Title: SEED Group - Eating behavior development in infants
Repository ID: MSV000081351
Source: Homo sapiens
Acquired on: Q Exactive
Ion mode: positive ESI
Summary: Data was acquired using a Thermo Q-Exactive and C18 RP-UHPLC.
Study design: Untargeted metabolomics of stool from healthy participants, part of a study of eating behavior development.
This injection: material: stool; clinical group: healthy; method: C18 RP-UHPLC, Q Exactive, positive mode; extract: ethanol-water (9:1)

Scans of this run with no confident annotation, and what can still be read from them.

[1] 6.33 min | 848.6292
57.0340	71	C3H5O+
59.0496	999	C3H7O+
87.0441	33
89.0597	56	C4H9O2+ from *COC(C)CO
115.0753	45	C6H11O2+
117.0909	361	C6H13O2+
133.0859	31
175.1329	103	C9H19O3+
233.1739	33
Likely CC(O)COC(C)COC(C)COC(C)COC(C)COC(C)COC(C)COC(C)COC(C)COC(C)COC(C)COC(C)COC(C)COC(C)CO (C42H86O15, [M+NH4]+).
Chance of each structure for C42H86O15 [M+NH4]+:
  CC(O)COC(C)COC(C)COC(C)COC(C)COC(C)COC(C)COC(C)COC(C)COC(C)COC(C)COC(C)COC(C)COC(C)CO 0.78
  other 0.22

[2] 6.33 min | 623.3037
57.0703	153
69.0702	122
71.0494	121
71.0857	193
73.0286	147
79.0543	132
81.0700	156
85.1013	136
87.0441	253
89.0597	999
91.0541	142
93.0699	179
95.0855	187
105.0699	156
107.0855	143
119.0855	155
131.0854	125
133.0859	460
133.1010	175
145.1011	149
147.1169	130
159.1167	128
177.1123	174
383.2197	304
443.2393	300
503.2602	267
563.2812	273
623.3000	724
Neutral losses: C2H4O2 to 563.2812, C6H12O6 to 443.2393. By mass alone: 159.1167 C12H15+, 147.1169 C11H15+, 145.1011 C11H13+, 133.1010 C10H13+, 133.0859 C6H13O3+, 131.0854 C10H11+, 119.0855 C9H11+, 107.0855 C8H11+, 105.0699 C8H9+, 95.0855 C7H11+, 93.0699 C7H9+, 91.0541 C7H7+, 89.0597 C4H9O2+, 87.0441 C4H7O2+, 85.1013 C6H13+, 81.0700 C6H9+, 79.0543 C6H7+, 73.0286 C3H5O2+, 71.0857 C5H11+, 71.0494 C4H7O+, 69.0702 C5H9+, 57.0703 C4H9+. Often a marker: 133.0859 (polyethylene glycol unit), 89.0597 (polyethylene glycol unit); isomers are possible. Tentative formulas, best first: C30H48NaO12+ 0.21.

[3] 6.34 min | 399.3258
57.0704	67	C4H9+
67.0546	40
69.0702	85	C5H9+
71.0858	42	C5H11+
81.0700	132	C6H9+
83.0857	76	C6H11+
93.0698	40	C7H9+
95.0855	162	C7H11+
97.1011	64	C7H13+
100.0756	757
107.0852	35
109.1012	143	C8H13+
111.1169	51	C8H15+
118.0863	80
121.1012	33
123.1167	93	C9H15+
137.0597	999	C8H9O2+
137.1324	60	C10H17+
138.0629	32
151.0754	87	C9H11O2+
163.0753	127	C10H11O2+
177.0910	350	C11H13O2+
191.1066	216	C12H15O2+
296.2941	283
341.1782	44
381.3170	33
382.3316	60
399.3252	58	precursor
Ion C27H43O2+, likely [M+H]+ of C27H42O2; structure open. This scan alone may not settle the call.
Chance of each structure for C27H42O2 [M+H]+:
  CC(C)=CCCC(C)=CCCC(C)CCCC1(C)CCc2cc(O)cc(C)c2O1 0.30
  other 0.70

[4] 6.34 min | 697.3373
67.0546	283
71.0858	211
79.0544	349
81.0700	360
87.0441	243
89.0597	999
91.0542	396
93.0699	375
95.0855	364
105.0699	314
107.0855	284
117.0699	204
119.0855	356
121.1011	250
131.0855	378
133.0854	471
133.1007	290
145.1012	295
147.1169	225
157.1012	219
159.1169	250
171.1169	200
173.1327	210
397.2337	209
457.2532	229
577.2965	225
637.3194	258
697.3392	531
By mass alone: 173.1327 C13H17+, 171.1169 C13H15+, 159.1169 C12H15+, 157.1012 C12H13+, 147.1169 C11H15+, 145.1012 C11H13+, 133.1007 C10H13+, 131.0855 C10H11+, 121.1011 C9H13+, 119.0855 C9H11+, 117.0699 C9H9+, 107.0855 C8H11+, 105.0699 C8H9+, 95.0855 C7H11+, 93.0699 C7H9+, 91.0542 C7H7+, 89.0597 C4H9O2+, 87.0441 C4H7O2+, 81.0700 C6H9+, 79.0544 C6H7+, 71.0858 C5H11+, 67.0546 C5H7+. Often a marker: 91.0542 (benzyl or tropylium), 89.0597 (polyethylene glycol unit); isomers are possible. Tentative formulas, best first: C42H49O9+ 0.39; C30H53N2O16+ 0.23.

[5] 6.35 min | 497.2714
57.0703	191	C4H9+
67.0545	94	C5H7+
69.0338	88	C4H5O+
71.0858	231	C5H11+
81.0700	192	C6H9+
89.0597	306	C4H9O2+
91.0542	109	C7H7+
93.0699	130	C7H9+
95.0855	237	C7H11+
98.9842	93
105.0698	135	C8H9+
107.0854	80	C8H11+
109.1011	94	C8H13+
119.0855	234	C9H11+
121.1011	76	C9H13+
133.0860	151	C6H13O3+
133.1010	134	C10H13+
135.1167	112	C10H15+
155.0103	96
161.1325	284	C12H17+
179.1430	199	C12H19O+
241.2157	92	C15H29O2+
317.2089	105	C18H30NaO3+ (loss of C6H12O6)
321.1670	90	C16H26NaO5+ (loss of C8H16O4)
377.2298	298	C20H34NaO5+ (loss of C4H8O4)
425.3424	92
437.2508	536	C22H38NaO7+ (loss of C2H4O2)
497.2704	999	precursor
Ion C24H42NaO9+, likely [M+Na]+ of C24H42O9; structure open.

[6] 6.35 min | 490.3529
60.0812	191	C3H10N+
67.0545	101	C5H7+
69.0702	62	C5H9+
79.0544	87	C6H7+
81.0700	125	C6H9+
85.0285	999	C4H5O2+
89.0597	63
91.0542	78	C7H7+
93.0699	112	C7H9+
95.0855	108	C7H11+
105.0698	67	C8H9+
107.0855	84	C8H11+
109.1011	53	C8H13+
117.0698	34
119.0856	84	C9H11+
121.1012	57	C9H13+
131.0855	52	C10H11+
133.0859	34
133.1010	71	C10H13+
135.1167	35
144.1020	65	C7H14NO2+
145.0495	53	C6H9O4+
145.1012	45	C11H13+
147.1168	35
165.0909	81	C10H13O2+
205.1224	102	C13H17O2+
447.3462	33
490.3528	560	precursor
Tentatively the lipid CAR 22:5;O (C29H47NO5, [M+H]+).

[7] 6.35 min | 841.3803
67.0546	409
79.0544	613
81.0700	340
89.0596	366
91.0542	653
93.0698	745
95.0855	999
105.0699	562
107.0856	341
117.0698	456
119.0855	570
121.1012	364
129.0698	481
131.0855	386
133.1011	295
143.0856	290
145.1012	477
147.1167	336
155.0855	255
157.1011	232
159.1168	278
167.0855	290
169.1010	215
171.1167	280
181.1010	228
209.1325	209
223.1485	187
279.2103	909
By mass alone: 171.1167 C13H15+, 169.1010 C13H13+, 159.1168 C12H15+, 157.1011 C12H13+, 155.0855 C12H11+, 147.1167 C11H15+, 145.1012 C11H13+, 143.0856 C11H11+, 133.1011 C10H13+, 131.0855 C10H11+, 129.0698 C10H9+, 121.1012 C9H13+, 119.0855 C9H11+, 117.0698 C9H9+, 107.0856 C8H11+, 105.0699 C8H9+, 95.0855 C7H11+, 93.0698 C7H9+, 91.0542 C7H7+, 89.0596 C4H9O2+, 81.0700 C6H9+, 79.0544 C6H7+, 67.0546 C5H7+. Often a marker: 91.0542 (benzyl or tropylium), 89.0596 (polyethylene glycol unit); isomers are possible.

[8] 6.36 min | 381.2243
67.0558	34
72.0825	32
81.0715	83
83.0871	36
93.0715	32
95.0871	125
97.1027	36
109.1028	135
121.1027	34
123.1184	121
128.0706	55
133.1027	32
137.1343	34
179.1794	125	C13H23+
261.1822	345	C15H26NaO2+ (loss of C4H8O4)
321.2034	999	C17H30NaO4+ (loss of C2H4O2)
322.2073	83
335.1890	97
381.2234	865	precursor
Ion C19H34NaO6+, likely [M+Na]+ of C19H34O6; structure open. This scan alone may not settle the call.

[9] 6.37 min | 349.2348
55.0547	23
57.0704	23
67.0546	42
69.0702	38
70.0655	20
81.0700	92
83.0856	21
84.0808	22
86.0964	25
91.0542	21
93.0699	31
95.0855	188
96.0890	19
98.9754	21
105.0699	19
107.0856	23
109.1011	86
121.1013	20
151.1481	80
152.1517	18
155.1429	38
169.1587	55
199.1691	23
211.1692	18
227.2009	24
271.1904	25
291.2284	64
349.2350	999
By mass alone: 169.1587 C11H21O+, 155.1429 C10H19O+, 151.1481 C11H19+, 121.1013 C9H13+, 109.1011 C8H13+, 107.0856 C8H11+, 105.0699 C8H9+, 95.0855 C7H11+, 93.0699 C7H9+, 91.0542 C7H7+, 86.0964 C5H12N+, 84.0808 C5H10N+, 83.0856 C6H11+, 81.0700 C6H9+, 70.0655 C4H8N+, 69.0702 C5H9+, 67.0546 C5H7+, 57.0704 C4H9+, 55.0547 C4H7+.

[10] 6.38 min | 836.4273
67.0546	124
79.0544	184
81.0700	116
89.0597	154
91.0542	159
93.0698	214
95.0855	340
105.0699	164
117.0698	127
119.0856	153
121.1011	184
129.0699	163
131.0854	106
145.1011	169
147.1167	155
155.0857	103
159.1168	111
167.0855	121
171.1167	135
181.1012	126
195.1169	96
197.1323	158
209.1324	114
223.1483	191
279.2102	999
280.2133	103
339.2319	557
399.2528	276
By mass alone: 171.1167 C13H15+, 159.1168 C12H15+, 155.0857 C12H11+, 147.1167 C11H15+, 145.1011 C11H13+, 131.0854 C10H11+, 129.0699 C10H9+, 121.1011 C9H13+, 119.0856 C9H11+, 117.0698 C9H9+, 105.0699 C8H9+, 95.0855 C7H11+, 93.0698 C7H9+, 91.0542 C7H7+, 89.0597 C4H9O2+, 81.0700 C6H9+, 79.0544 C6H7+, 67.0546 C5H7+. Often a marker: 91.0542 (benzyl or tropylium), 89.0597 (polyethylene glycol unit); isomers are possible.

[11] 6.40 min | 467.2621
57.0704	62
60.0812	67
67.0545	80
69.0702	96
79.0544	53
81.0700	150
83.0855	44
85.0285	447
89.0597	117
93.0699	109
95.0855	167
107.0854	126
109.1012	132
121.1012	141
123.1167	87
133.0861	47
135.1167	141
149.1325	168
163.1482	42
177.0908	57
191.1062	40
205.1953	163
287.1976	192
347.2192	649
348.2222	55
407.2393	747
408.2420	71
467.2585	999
Neutral losses: C6H12O6 to 287.1976. By mass alone: 163.1482 C12H19+, 149.1325 C11H17+, 135.1167 C10H15+, 133.0861 C6H13O3+, 123.1167 C9H15+, 121.1012 C9H13+, 109.1012 C8H13+, 107.0854 C8H11+, 95.0855 C7H11+, 93.0699 C7H9+, 89.0597 C4H9O2+, 85.0285 C4H5O2+, 83.0855 C6H11+, 81.0700 C6H9+, 79.0544 C6H7+, 69.0702 C5H9+, 67.0545 C5H7+, 60.0812 C3H10N+, 57.0704 C4H9+. Often a marker: 89.0597 (polyethylene glycol unit), 85.0285 (the acylcarnitine marker); isomers are possible.

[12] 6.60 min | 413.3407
69.0701	39
81.0700	54	C6H9+
83.0856	32
95.0855	67	C7H11+
109.1012	42	C8H13+
111.1168	31
123.1168	30
151.0753	999	C9H11O2+
152.0787	41
165.0910	38
177.0909	90	C11H13O2+
191.1065	359	C12H15O2+
205.1223	180	C13H17O2+
[M+H]+ of C28H44O2; a weak lead is CC(C)=CCCC(C)CCCC(C)=CCCC1(C)CCc2cc(O)c(C)c(C)c2O1 or something close to it. Class: Prenol lipids.
Chance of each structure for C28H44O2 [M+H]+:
  CC(C)=CCCC(C)CCCC(C)=CCCC1(C)CCc2cc(O)c(C)c(C)c2O1 0.31
  CC(=CCCC1(C)CCc2c(C)c(O)cc(C)c2O1)CCC=C(C)CCCC(C)C 0.18
  C=CC(C(C)CCC=C(C)CCCC(C)C)C1(C)CCc2c(C)c(O)cc(C)c2O1 0.04
  other 0.47

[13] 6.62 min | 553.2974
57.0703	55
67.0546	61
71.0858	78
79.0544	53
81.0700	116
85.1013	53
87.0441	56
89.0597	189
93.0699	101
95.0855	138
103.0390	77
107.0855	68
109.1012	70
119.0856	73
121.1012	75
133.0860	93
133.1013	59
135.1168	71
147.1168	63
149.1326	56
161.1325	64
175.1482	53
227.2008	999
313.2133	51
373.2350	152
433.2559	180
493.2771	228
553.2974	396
Neutral losses: C2H4O2 to 493.2771, C6H12O6 to 373.2350. By mass alone: 161.1325 C12H17+, 149.1326 C11H17+, 147.1168 C11H15+, 135.1168 C10H15+, 133.1013 C10H13+, 133.0860 C6H13O3+, 121.1012 C9H13+, 119.0856 C9H11+, 109.1012 C8H13+, 107.0855 C8H11+, 103.0390 C4H7O3+, 95.0855 C7H11+, 93.0699 C7H9+, 89.0597 C4H9O2+, 87.0441 C4H7O2+, 85.1013 C6H13+, 81.0700 C6H9+, 79.0544 C6H7+, 71.0858 C5H11+, 67.0546 C5H7+, 57.0703 C4H9+. Often a marker: 89.0597 (polyethylene glycol unit); isomers are possible. Tentative formulas, best first: C27H46NaO10+ 0.23.

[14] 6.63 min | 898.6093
57.0704	128	C4H9+
71.0858	327	C5H11+
73.0651	42	C4H9O+
85.1013	192	C6H13+
87.0442	339	C4H7O2+
89.0598	999	C4H9O2+
121.0648	100	C8H9O+
131.0704	87	C6H11O3+
133.0860	529	C6H13O3+
147.0804	77	C10H11O+
149.0961	49	C10H13O+
165.0910	36
175.0970	47	C8H15O4+
177.1125	114	C8H17O4+
247.2056	152	C17H27O+
291.2315	157	C19H31O2+
447.3473	40
[M+NH4]+ of C45H84O16; a weak lead is CCCCCCCCCc1ccc(OCCOCCOCCOCCOCCOCCOCCOCCOCCOCCOCCOCCOCCOCCOCCO)cc1 or something close to it.
Chance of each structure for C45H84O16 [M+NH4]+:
  CCCCCCCCCc1ccc(OCCOCCOCCOCCOCCOCCOCCOCCOCCOCCOCCOCCOCCOCCOCCO)cc1 0.39
  CCC(C)CCC(CC)c1ccc(OCCOCCOCCOCCOCCOCCOCCOCCOCCOCCOCCOCCOCCOCCOCCO)cc1 0.04
  other 0.57

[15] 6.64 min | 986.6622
57.0704	125	C4H9+
71.0858	272	C5H11+
73.0651	51	C4H9O+
85.1013	169	C6H13+
87.0442	389	C4H7O2+
89.0598	999	C4H9O2+
117.0910	39
121.0648	99	C8H9O+
131.0703	99	C6H11O3+
133.0860	527	C6H13O3+
135.0806	32
147.0805	90	C10H11O+
149.0962	45	C10H13O+
163.1118	30
165.0912	41	C10H13O2+
175.0969	50	C8H15O4+
177.1124	106	C8H17O4+
247.2056	145	C17H27O+
291.2316	143	C19H31O2+
447.3470	35
[M+NH4]+ of C49H92O18; a weak lead is CCCCCCCCCc1ccc(OCCOCCOCCOCCOCCOCCOCCOCCOCCOCCOCCOCCOCCOCCOCCOCCOCCO)cc1 or something close to it.
Chance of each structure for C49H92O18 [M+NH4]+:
  CCCCCCCCCc1ccc(OCCOCCOCCOCCOCCOCCOCCOCCOCCOCCOCCOCCOCCOCCOCCOCCOCCO)cc1 0.37
  CCCCCCC(C)(C)c1ccc(OCCOCCOCCOCCOCCOCCOCCOCCOCCOCCOCCOCCOCCOCCOCCOCCOCCO)cc1 0.08
  CCCCCC(C)(CC)c1ccc(OCCOCCOCCOCCOCCOCCOCCOCCOCCOCCOCCOCCOCCOCCOCCOCCOCCO)cc1 0.07
  other 0.48

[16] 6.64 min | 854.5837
57.0704	128	C4H9+
71.0858	307	C5H11+
73.0651	40	C4H9O+
85.1013	195	C6H13+
87.0441	317	C4H7O2+
89.0598	999	C4H9O2+
121.0648	107	C8H9O+
131.0703	97	C6H11O3+
133.0859	560	C6H13O3+
147.0805	84	C10H11O+
149.0961	48	C10H13O+
165.0911	41	C10H13O2+
175.0968	51	C8H15O4+
177.1124	117	C8H17O4+
247.2055	168	C17H27O+
291.2314	168	C19H31O2+
447.3467	35
[M+NH4]+ of C43H80O15; a weak lead is CCCCCCCCCc1ccc(OCCOCCOCCOCCOCCOCCOCCOCCOCCOCCOCCOCCOCCOCCO)cc1 or something close to it. Class: Phenol ethers.
Chance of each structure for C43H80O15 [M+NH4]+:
  CCCCCCCCCc1ccc(OCCOCCOCCOCCOCCOCCOCCOCCOCCOCCOCCOCCOCCOCCO)cc1 0.33
  CCC(C)CCC(CC)c1ccc(OCCOCCOCCOCCOCCOCCOCCOCCOCCOCCOCCOCCOCCOCCO)cc1 0.06
  CCCCCCC(C)(C)c1ccc(OCCOCCOCCOCCOCCOCCOCCOCCOCCOCCOCCOCCOCCOCCO)cc1 0.04
  other 0.57

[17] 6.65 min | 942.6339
57.0704	124	C4H9+
71.0858	303	C5H11+
73.0651	43	C4H9O+
85.1013	175	C6H13+
87.0442	363	C4H7O2+
89.0598	999	C4H9O2+
117.0911	37
121.0648	94	C8H9O+
131.0703	105	C6H11O3+
133.0860	549	C6H13O3+
135.0804	37
147.0804	90	C10H11O+
149.0962	43	C10H13O+
165.0912	39
175.0969	52	C8H15O4+
177.1123	117	C8H17O4+
247.2056	161	C17H27O+
291.2315	150	C19H31O2+
447.3471	33
[M+NH4]+ of C47H88O17; a weak lead is CCCCCCCCCc1ccc(OCCOCCOCCOCCOCCOCCOCCOCCOCCOCCOCCOCCOCCOCCOCCOCCO)cc1 or something close to it.
Chance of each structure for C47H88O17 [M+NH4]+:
  CCCCCCCCCc1ccc(OCCOCCOCCOCCOCCOCCOCCOCCOCCOCCOCCOCCOCCOCCOCCOCCO)cc1 0.37
  CCCCCCC(C)(C)c1ccc(OCCOCCOCCOCCOCCOCCOCCOCCOCCOCCOCCOCCOCCOCCOCCOCCO)cc1 0.07
  CCCCCC(C)(CC)c1ccc(OCCOCCOCCOCCOCCOCCOCCOCCOCCOCCOCCOCCOCCOCCOCCOCCO)cc1 0.06
  CCCC(C)(CC(C)C)c1ccc(OCCOCCOCCOCCOCCOCCOCCOCCOCCOCCOCCOCCOCCOCCOCCOCCO)cc1 0.06
  other 0.44

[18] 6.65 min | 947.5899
79.0544	165	C6H7+
81.0337	169	C5H5O+
81.0700	274	C6H9+
87.0442	470	C4H7O2+
89.0598	762	C4H9O2+
93.0699	331	C7H9+
95.0858	167	C7H11+
105.0699	165	C8H9+
111.0417	528	C4H8NaO2+
119.0856	172	C9H11+
127.0365	343	C4H8NaO3+
131.0858	344	C10H11+
133.0861	396	C6H13O3+
133.1010	145	C10H13+
145.1012	152	C11H13+
155.0680	529	C6H12NaO3+
171.0631	332	C6H12NaO4+
171.1168	234	C13H15+
183.0990	277	C8H16NaO3+
199.0946	477	C8H16NaO4+
227.1251	264	C10H20NaO4+
243.1201	512	C10H20NaO5+
271.1520	363	C12H24NaO5+
287.1472	306	C12H24NaO6+
331.1736	355
375.2009	139	C18H31O8+
419.2255	167
947.5910	999	precursor
[M+Na]+ of C47H88O17; a weak lead is CCCCCCCCCc1ccc(OCCOCCOCCOCCOCCOCCOCCOCCOCCOCCOCCOCCOCCOCCOCCOCCO)cc1 or something close to it. Another ion of the same compound would help confirm this.

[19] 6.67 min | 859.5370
71.0858	59	C5H11+
87.0442	108	C4H7O2+
89.0597	308	C4H9O2+
93.0700	53	C7H9+
111.0416	178	C4H8NaO2+
127.0365	79	C4H8NaO3+
133.0858	150	C6H13O3+
155.0678	176	C6H12NaO3+
169.0835	53	C7H14NaO3+
171.0630	149	C6H12NaO4+
177.1125	52	C8H17O4+
183.0992	68	C8H16NaO3+
185.0783	79	C7H14NaO4+
199.0940	223	C8H16NaO4+
200.1014	59
215.0892	76	C8H16NaO5+
227.1262	57	C10H20NaO4+
243.1202	174	C10H20NaO5+
271.1516	133	C12H24NaO5+
287.1462	138	C12H24NaO6+
315.1789	63
331.1726	137	C14H28NaO7+
375.1985	72	C16H32NaO8+
419.2265	72
435.2206	55
507.2776	65
773.4310	51	C37H66NaO15+ (loss of C6H14)
859.5394	999	precursor
Ion C43H80NaO15+, likely [M+Na]+ of C43H80O15; structure open.
Chance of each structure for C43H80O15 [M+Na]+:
  CCCCCCCCCc1ccc(OCCOCCOCCOCCOCCOCCOCCOCCOCCOCCOCCOCCOCCOCCO)cc1 0.23
  other 0.77
